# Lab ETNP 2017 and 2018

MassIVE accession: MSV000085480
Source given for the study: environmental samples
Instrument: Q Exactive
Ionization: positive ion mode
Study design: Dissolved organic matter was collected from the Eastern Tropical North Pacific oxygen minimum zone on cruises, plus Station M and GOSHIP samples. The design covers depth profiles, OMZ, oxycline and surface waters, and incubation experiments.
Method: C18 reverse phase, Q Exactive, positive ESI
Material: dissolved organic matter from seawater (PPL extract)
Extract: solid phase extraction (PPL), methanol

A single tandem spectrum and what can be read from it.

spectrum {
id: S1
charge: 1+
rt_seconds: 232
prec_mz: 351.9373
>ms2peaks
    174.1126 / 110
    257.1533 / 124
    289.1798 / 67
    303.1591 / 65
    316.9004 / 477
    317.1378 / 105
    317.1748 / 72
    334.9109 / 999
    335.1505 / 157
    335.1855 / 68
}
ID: Neutral losses: NH3 to 334.9109, H2O + NH3 to 316.9004.
